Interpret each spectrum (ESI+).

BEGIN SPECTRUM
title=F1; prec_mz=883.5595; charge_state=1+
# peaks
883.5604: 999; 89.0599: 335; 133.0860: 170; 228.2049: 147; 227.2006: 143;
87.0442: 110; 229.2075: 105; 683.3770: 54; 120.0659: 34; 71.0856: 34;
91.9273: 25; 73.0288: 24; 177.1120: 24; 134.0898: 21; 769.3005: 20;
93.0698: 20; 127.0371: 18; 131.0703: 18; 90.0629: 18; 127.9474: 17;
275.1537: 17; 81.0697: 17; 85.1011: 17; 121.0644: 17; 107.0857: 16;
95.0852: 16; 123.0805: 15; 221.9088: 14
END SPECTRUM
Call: [M+Na]+ of C42H84O17; a weak lead is CCCCCCCCCCCC(=O)OCCOCCOCCOCCOCCOCCOCCOCCOCCOCCOCCOCCOCCOCCOCCO or something close to it. Eluted at 393 s.
Ranked candidates for C42H84O17 [M+Na]+: CCCCCCCCCCCC(=O)OCCOCCOCCOCCOCCOCCOCCOCCOCCOCCOCCOCCOCCOCCOCCO: 0.69; other: 0.31
Peaks: 71.0856 C5H11+; 73.0288 C3H5O2+; 81.0697 C6H9+; 85.1011 C6H13+; 87.0442 C4H7O2+; 89.0599 C4H9O2+; 93.0698 C7H9+; 95.0852 C7H11+; 107.0857 C8H11+; 121.0644 C8H9O+; 123.0805 C8H11O+; 127.0371 C4H8NaO3+; 131.0703 C6H11O3+; 177.1120 C8H17O4+; 227.2006 C14H27O2+; 883.5604 C42H84NaO17+ precursor

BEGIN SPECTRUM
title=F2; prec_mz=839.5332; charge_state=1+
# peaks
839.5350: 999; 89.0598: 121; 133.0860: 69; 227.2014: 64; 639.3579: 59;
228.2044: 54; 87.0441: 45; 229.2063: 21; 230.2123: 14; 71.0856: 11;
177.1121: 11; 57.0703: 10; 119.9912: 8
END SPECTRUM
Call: [M+Na]+ of C40H80O16; a weak lead is CCCCCCCCCCCC(=O)OCCOCCOCCOCCOCCOCCOCCOCCOCCOCCOCCOCCOCCOCCO or something close to it. Eluted at 393 s.
Ranked candidates for C40H80O16 [M+Na]+: CCCCCCCCCCCC(=O)OCCOCCOCCOCCOCCOCCOCCOCCOCCOCCOCCOCCOCCOCCO: 0.60; other: 0.40
Peaks: 57.0703 C4H9+; 71.0856 C5H11+; 87.0441 C4H7O2+; 89.0598 C4H9O2+; 177.1121 C8H17O4+; 227.2014 C14H27O2+; 639.3579 C28H56NaO14+; 839.5350 C40H80NaO16+ precursor

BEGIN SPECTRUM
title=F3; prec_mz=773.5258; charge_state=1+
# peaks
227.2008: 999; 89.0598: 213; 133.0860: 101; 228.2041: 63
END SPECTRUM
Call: Likely CCCCCCCCCCCC(=O)OCCOCCOCCOCCOCCOCCOCCOCCOCCOCCOCCOCCOCCO or a close isomer (C38H76O15, [M+H]+). Class: Fatty Acyls. Eluted at 394 s.
Ranked candidates for C38H76O15 [M+H]+: CCCCCCCCCCCC(=O)OCCOCCOCCOCCOCCOCCOCCOCCOCCOCCOCCOCCOCCO: 0.73; other: 0.27
Peaks: 89.0598 C4H9O2+; 227.2008 C14H27O2+

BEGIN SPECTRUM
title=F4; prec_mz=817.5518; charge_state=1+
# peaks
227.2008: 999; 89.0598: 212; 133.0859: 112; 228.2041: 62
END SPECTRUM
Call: [M+H]+ of C40H80O16; a weak lead is CCCCCCCCCCCC(=O)OCCOCCOCCOCCOCCOCCOCCOCCOCCOCCOCCOCCOCCOCCO or something close to it. Eluted at 394 s.
Ranked candidates for C40H80O16 [M+H]+: CCCCCCCCCCCC(=O)OCCOCCOCCOCCOCCOCCOCCOCCOCCOCCOCCOCCOCCOCCO: 0.66; other: 0.34
Peaks: 89.0598 C4H9O2+; 227.2008 C14H27O2+

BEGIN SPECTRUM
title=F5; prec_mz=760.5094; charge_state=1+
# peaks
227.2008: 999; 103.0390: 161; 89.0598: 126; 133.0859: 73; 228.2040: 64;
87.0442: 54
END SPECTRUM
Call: [M+NH4]+ of C36H70O15; a weak lead is CCCCCCCCCCCC(=O)OCCOCCOCCOCCOCCOCCOCCOCCOCCOCCOCCOCC(=O)O or something close to it. Class: Carboxylic acids and derivatives. Eluted at 396 s.
Ranked candidates for C36H70O15 [M+NH4]+: CCCCCCCCCCCC(=O)OCCOCCOCCOCCOCCOCCOCCOCCOCCOCCOCCOCC(=O)O: 0.67; other: 0.33
Peaks: 87.0442 C4H7O2+; 89.0598 C4H9O2+; 103.0390 C4H7O3+; 227.2008 C14H27O2+

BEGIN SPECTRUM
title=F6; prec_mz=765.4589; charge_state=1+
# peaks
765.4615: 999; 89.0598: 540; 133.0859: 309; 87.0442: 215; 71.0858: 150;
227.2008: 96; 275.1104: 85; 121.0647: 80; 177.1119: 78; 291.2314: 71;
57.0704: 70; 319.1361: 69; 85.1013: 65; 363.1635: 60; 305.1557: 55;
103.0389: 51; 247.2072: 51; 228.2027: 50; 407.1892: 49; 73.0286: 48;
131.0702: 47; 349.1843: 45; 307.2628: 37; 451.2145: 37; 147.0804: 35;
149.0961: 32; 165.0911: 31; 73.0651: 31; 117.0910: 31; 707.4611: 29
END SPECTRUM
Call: [M+Na]+ of C36H70O15; a weak lead is CCCCCCCCCCCC(=O)OCCOCCOCCOCCOCCOCCOCCOCCOCCOCCOCCOCC(=O)O or something close to it. Eluted at 397 s.
Ranked candidates for C36H70O15 [M+Na]+: CCCCCCCCCCCC(=O)OCCOCCOCCOCCOCCOCCOCCOCCOCCOCCOCCOCC(=O)O: 0.55; other: 0.45
Peaks: 57.0704 C4H9+; 71.0858 C5H11+; 73.0286 C3H5O2+; 73.0651 C4H9O+; 85.1013 C6H13+; 87.0442 C4H7O2+; 89.0598 C4H9O2+; 103.0389 C4H7O3+; 117.0910 C6H13O2+; 121.0647 C8H9O+; 131.0702 C6H11O3+; 147.0804 C10H11O+; 149.0961 C10H13O+; 165.0911 C10H13O2+; 177.1119 C8H17O4+; 227.2008 C14H27O2+; 275.1104 C10H20NaO7+; 291.2314 C19H31O2+; 305.1557 C12H26NaO7+; 307.2628 C20H35O2+; 319.1361 C12H24NaO8+; 451.2145 C18H36NaO11+; 707.4611 C36H67O13+ (H3NaO2 lost); 765.4615 C36H70NaO15+ precursor

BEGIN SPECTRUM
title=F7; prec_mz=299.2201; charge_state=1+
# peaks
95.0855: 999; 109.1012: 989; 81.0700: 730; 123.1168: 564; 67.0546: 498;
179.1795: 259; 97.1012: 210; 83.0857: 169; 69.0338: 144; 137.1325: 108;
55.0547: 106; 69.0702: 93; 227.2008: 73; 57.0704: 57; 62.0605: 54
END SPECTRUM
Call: Likely formula C17H30O4 ([M+H]+, ion C17H31O4+). Eluted at 397 s.
Peaks: 55.0547 C4H7+; 57.0704 C4H9+; 67.0546 C5H7+; 69.0338 C4H5O+; 69.0702 C5H9+; 81.0700 C6H9+; 83.0857 C6H11+; 95.0855 C7H11+; 97.1012 C7H13+; 109.1012 C8H13+; 123.1168 C9H15+; 137.1325 C10H17+; 179.1795 C13H23+; 227.2008 C14H27O2+ (C3H4O2 lost)

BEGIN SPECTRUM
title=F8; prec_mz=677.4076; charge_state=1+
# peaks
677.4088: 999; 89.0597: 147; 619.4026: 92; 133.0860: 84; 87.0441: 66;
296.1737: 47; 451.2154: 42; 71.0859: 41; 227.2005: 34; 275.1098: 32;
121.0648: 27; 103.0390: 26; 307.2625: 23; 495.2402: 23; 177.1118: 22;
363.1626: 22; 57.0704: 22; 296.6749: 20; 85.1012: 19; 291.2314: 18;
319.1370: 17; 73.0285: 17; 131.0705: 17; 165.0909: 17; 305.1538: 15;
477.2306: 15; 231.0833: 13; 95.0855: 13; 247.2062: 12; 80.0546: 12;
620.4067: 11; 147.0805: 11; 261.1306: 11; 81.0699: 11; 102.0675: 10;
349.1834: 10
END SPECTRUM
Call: [M+Na]+ of C32H62O13; a weak lead is CCCCCCCCCCCC(=O)OCCOCCOCCOCCOCCOCCOCCOCCOCCOCC(=O)O or something close to it. Eluted at 397 s.
Ranked candidates for C32H62O13 [M+Na]+: CCCCCCCCCCCC(=O)OCCOCCOCCOCCOCCOCCOCCOCCOCCOCC(=O)O: 0.64; other: 0.36
Peaks: 57.0704 C4H9+; 71.0859 C5H11+; 73.0285 C3H5O2+; 81.0699 C6H9+; 85.1012 C6H13+; 87.0441 C4H7O2+; 89.0597 C4H9O2+; 95.0855 C7H11+; 103.0390 C4H7O3+; 121.0648 C8H9O+; 131.0705 C6H11O3+; 147.0805 C10H11O+; 165.0909 C10H13O2+; 177.1118 C8H17O4+; 227.2005 C14H27O2+; 231.0833 C8H16NaO6+; 247.2062 C17H27O+; 261.1306 C10H22NaO6+; 275.1098 C10H20NaO7+; 291.2314 C19H31O2+; 305.1538 C21H21O2+; 307.2625 C20H35O2+; 319.1370 C12H24NaO8+; 349.1834 C14H30NaO8+; 363.1626 C14H28NaO9+; 477.2306 C20H38NaO11+; 495.2402 C20H40NaO12+; 677.4088 C32H62NaO13+ precursor

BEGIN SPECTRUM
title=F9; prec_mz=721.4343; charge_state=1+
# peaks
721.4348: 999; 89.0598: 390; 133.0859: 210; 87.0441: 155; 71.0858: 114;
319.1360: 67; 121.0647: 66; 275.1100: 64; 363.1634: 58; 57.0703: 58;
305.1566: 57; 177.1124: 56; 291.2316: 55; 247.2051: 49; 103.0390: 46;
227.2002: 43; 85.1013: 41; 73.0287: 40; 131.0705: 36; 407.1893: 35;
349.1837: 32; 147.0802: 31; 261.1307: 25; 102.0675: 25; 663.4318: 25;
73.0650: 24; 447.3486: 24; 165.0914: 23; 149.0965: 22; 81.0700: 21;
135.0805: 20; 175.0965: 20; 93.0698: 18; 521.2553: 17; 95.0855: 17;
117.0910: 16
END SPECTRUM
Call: Likely CCCCCCCCCCCC(=O)OCCOCCOCCOCCOCCOCCOCCOCCOCCOCCOCC(=O)O or a close isomer (C34H66O14, [M+Na]+). Eluted at 398 s.
Ranked candidates for C34H66O14 [M+Na]+: CCCCCCCCCCCC(=O)OCCOCCOCCOCCOCCOCCOCCOCCOCCOCCOCC(=O)O: 0.72; other: 0.28
Peaks: 57.0703 C4H9+; 71.0858 C5H11+; 73.0287 C3H5O2+; 73.0650 C4H9O+; 81.0700 C6H9+; 85.1013 C6H13+; 87.0441 C4H7O2+; 89.0598 C4H9O2+; 93.0698 C7H9+; 95.0855 C7H11+; 103.0390 C4H7O3+; 117.0910 C6H13O2+; 121.0647 C8H9O+; 131.0705 C6H11O3+; 135.0805 C9H11O+; 147.0802 C10H11O+; 149.0965 C10H13O+; 165.0914 C10H13O2+; 175.0965 C8H15O4+; 177.1124 C8H17O4+; 227.2002 C14H27O2+; 247.2051 C17H27O+; 261.1307 C10H22NaO6+; 275.1100 C10H20NaO7+; 291.2316 C19H31O2+; 305.1566 C12H26NaO7+; 319.1360 C12H24NaO8+; 349.1837 C14H30NaO8+; 521.2553 C22H42NaO12+; 721.4348 C34H66NaO14+ precursor

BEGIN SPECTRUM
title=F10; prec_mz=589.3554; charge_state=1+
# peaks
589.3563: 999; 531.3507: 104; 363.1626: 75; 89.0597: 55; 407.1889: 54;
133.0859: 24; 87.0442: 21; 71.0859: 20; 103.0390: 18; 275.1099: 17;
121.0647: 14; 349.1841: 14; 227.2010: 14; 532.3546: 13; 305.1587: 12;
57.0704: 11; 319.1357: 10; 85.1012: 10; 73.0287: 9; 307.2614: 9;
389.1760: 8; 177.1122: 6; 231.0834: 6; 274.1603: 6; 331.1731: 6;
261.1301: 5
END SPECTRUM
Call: [M+Na]+ of C28H54O11; a weak lead is CCCCCCCCCCCC(=O)OCCOCCOCCOCCOCCOCCOCCOCC(=O)O or something close to it. Eluted at 398 s.
Ranked candidates for C28H54O11 [M+Na]+: CCCCCCCCCCCC(=O)OCCOCCOCCOCCOCCOCCOCCOCC(=O)O: 0.70; other: 0.30
Peaks: 57.0704 C4H9+; 71.0859 C5H11+; 73.0287 C3H5O2+; 85.1012 C6H13+; 87.0442 C4H7O2+; 89.0597 C4H9O2+; 103.0390 C4H7O3+; 121.0647 C8H9O+; 177.1122 C8H17O4+; 227.2010 C14H27O2+; 231.0834 C8H16NaO6+; 261.1301 C10H22NaO6+; 275.1099 C10H20NaO7+; 307.2614 C18H36NaO2+; 319.1357 C12H24NaO8+; 331.1731 C14H28NaO7+; 363.1626 C14H28NaO9+; 407.1889 C16H32NaO10+; 589.3563 C28H54NaO11+ precursor

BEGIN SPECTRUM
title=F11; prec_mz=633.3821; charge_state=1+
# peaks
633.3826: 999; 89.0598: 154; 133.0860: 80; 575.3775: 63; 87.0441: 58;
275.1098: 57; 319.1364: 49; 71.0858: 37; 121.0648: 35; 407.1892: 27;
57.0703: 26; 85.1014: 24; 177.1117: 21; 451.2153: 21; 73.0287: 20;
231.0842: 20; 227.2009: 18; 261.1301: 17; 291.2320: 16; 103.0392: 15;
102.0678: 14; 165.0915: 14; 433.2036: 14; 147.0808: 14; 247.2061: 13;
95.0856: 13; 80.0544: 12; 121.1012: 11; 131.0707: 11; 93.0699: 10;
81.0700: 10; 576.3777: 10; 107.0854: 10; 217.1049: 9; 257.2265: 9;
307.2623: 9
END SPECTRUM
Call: [M+Na]+ of C30H58O12; a weak lead is CCCCCCCCCCCC(=O)OCCOCCOCCOCCOCCOCCOCCOCCOCC(=O)O or something close to it. Another ion of the same compound would help confirm this. Eluted at 399 s.
Peaks: 57.0703 C4H9+; 71.0858 C5H11+; 73.0287 C3H5O2+; 81.0700 C6H9+; 85.1014 C6H13+; 87.0441 C4H7O2+; 89.0598 C4H9O2+; 93.0699 C7H9+; 95.0856 C7H11+; 103.0392 C4H7O3+; 107.0854 C8H11+; 121.0648 C8H9O+; 121.1012 C9H13+; 131.0707 C6H11O3+; 147.0808 C10H11O+; 165.0915 C10H13O2+; 177.1117 C8H17O4+; 217.1049 C8H18NaO5+; 227.2009 C14H27O2+; 231.0842 C8H16NaO6+; 247.2061 C17H27O+; 257.2265 C19H29+; 261.1301 C10H22NaO6+; 275.1098 C10H20NaO7+; 291.2320 C19H31O2+; 319.1364 C12H24NaO8+; 433.2036 C18H34NaO10+; 633.3826 C30H58NaO12+ precursor

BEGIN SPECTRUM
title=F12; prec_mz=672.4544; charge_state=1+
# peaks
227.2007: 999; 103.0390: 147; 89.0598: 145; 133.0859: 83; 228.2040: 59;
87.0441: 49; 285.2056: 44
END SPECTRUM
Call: [M+NH4]+ of C32H62O13; a weak lead is CCCCCCCCCCCC(=O)OCCOCCOCCOCCOCCOCCOCCOCCOCCOCC(=O)O or something close to it. A better scan would help confirm this. Eluted at 399 s.
Ranked candidates for C32H62O13 [M+NH4]+: CCCCCCCCCCCC(=O)OCCOCCOCCOCCOCCOCCOCCOCCOCCOCC(=O)O: 0.58; other: 0.42
Peaks: 87.0441 C4H7O2+; 89.0598 C4H9O2+; 103.0390 C4H7O3+; 227.2007 C14H27O2+; 285.2056 C16H29O4+

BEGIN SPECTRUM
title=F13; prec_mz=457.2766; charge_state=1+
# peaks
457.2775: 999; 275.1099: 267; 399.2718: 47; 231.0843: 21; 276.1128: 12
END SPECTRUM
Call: Likely CCCCCCCCCCCC(=O)OCCOCCOCCOCCOCC(=O)O or a close isomer (C22H42O8, [M+Na]+). Class: Carboxylic acids and derivatives. Eluted at 400 s.
Ranked candidates for C22H42O8 [M+Na]+: CCCCCCCCCCCC(=O)OCCOCCOCCOCCOCC(=O)O: 0.71; other: 0.29
Peaks: 231.0843 C8H16NaO6+; 275.1099 C10H20NaO7+; 399.2718 C20H40NaO6+ (C2H2O2 lost); 457.2775 C22H42NaO8+ precursor

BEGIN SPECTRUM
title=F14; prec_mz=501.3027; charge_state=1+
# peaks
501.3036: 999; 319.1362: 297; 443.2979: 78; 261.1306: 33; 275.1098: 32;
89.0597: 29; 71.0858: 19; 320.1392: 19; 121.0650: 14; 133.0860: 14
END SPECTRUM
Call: [M+Na]+ of C24H46O9; a weak lead is CCCCCCCCCCCC(=O)OCCOCCOCCOCCOCCOCC(=O)O or something close to it. Eluted at 400 s.
Ranked candidates for C24H46O9 [M+Na]+: CCCCCCCCCCCC(=O)OCCOCCOCCOCCOCCOCC(=O)O: 0.67; other: 0.33
Peaks: 71.0858 C5H11+; 89.0597 C4H9O2+; 121.0650 C8H9O+; 261.1306 C10H22NaO6+; 275.1098 C10H20NaO7+; 319.1362 C12H24NaO8+; 443.2979 C22H44NaO7+ (C2H2O2 lost); 501.3036 C24H46NaO9+ precursor

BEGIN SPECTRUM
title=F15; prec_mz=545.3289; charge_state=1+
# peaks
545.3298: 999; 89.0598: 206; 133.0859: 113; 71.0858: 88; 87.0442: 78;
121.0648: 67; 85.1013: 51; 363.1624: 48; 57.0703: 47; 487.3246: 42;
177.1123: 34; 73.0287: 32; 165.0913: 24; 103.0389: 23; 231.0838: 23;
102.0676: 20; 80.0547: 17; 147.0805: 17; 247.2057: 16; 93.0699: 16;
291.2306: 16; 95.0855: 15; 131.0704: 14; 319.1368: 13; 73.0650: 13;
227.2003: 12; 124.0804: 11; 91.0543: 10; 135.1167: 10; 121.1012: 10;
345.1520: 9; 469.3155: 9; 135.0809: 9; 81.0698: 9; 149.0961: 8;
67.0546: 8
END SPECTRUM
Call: Likely formula C26H50O10 ([M+Na]+, ion C26H50NaO10+). Eluted at 400 s.
Ranked candidates for C26H50O10 [M+Na]+: CCCCCCCCCCCC(=O)OCCOCCOCCOCCOCCOCCOCC(=O)O: 0.43; other: 0.57
Peaks: 57.0703 C4H9+; 67.0546 C5H7+; 71.0858 C5H11+; 73.0287 C3H5O2+; 73.0650 C4H9O+; 81.0698 C6H9+; 85.1013 C6H13+; 87.0442 C4H7O2+; 89.0598 C4H9O2+; 91.0543 C7H7+; 93.0699 C7H9+; 95.0855 C7H11+; 103.0389 C4H7O3+; 121.0648 C8H9O+; 121.1012 C9H13+; 131.0704 C6H11O3+; 135.0809 C9H11O+; 135.1167 C10H15+; 147.0805 C10H11O+; 149.0961 C10H13O+; 165.0913 C10H13O2+; 177.1123 C8H17O4+; 227.2003 C14H27O2+; 231.0838 C8H16NaO6+; 247.2057 C17H27O+; 319.1368 C12H24NaO8+; 345.1520 C14H26NaO8+; 363.1624 C14H28NaO9+; 545.3298 C26H50NaO10+ precursor

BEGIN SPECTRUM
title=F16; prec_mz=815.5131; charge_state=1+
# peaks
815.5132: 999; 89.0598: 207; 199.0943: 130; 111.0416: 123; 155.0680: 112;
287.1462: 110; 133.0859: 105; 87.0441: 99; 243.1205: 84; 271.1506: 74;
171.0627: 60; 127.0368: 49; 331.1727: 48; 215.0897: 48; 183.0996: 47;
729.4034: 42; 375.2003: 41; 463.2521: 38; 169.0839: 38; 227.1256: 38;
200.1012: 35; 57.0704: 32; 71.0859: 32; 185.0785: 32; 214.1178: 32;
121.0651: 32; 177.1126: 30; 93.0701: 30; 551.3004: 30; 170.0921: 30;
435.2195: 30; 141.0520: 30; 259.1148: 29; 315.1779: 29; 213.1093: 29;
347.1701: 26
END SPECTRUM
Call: [M+Na]+ of C41H76O14; a weak lead is CCCCCCCCCc1ccc(OCCOCCOCCOCCOCCOCCOCCOCCOCCOCCOCCOCCOCCO)cc1 or something close to it. Eluted at 401 s.
Ranked candidates for C41H76O14 [M+Na]+: CCCCCCCCCc1ccc(OCCOCCOCCOCCOCCOCCOCCOCCOCCOCCOCCOCCOCCO)cc1: 0.32; CCCCCCC(C)(C)c1ccc(OCCOCCOCCOCCOCCOCCOCCOCCOCCOCCOCCOCCOCCO)cc1: 0.10; other: 0.58
Peaks: 57.0704 C4H9+; 71.0859 C5H11+; 87.0441 C4H7O2+; 89.0598 C4H9O2+; 93.0701 C7H9+; 111.0416 C4H8NaO2+; 121.0651 C8H9O+; 127.0368 C4H8NaO3+; 141.0520 C5H10NaO3+; 155.0680 C6H12NaO3+; 169.0839 C7H14NaO3+; 171.0627 C6H12NaO4+; 177.1126 C8H17O4+; 183.0996 C8H16NaO3+; 185.0785 C7H14NaO4+; 199.0943 C8H16NaO4+; 213.1093 C9H18NaO4+; 215.0897 C8H16NaO5+; 227.1256 C10H20NaO4+; 243.1205 C10H20NaO5+; 259.1148 C10H20NaO6+; 271.1506 C12H24NaO5+; 287.1462 C12H24NaO6+; 315.1779 C14H28NaO6+; 331.1727 C14H28NaO7+; 347.1701 C16H27O8+; 435.2195 C18H36NaO10+; 729.4034 C35H62NaO14+ (C6H14 lost); 815.5132 C41H76NaO14+ precursor

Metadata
Species: Homo sapiens
Instrument: Q Exactive
Study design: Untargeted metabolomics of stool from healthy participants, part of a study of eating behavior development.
Run details: material: stool; extract: ethanol-water (9:1); clinical group: healthy; method: C18 RP-UHPLC, Q Exactive, positive mode
Title: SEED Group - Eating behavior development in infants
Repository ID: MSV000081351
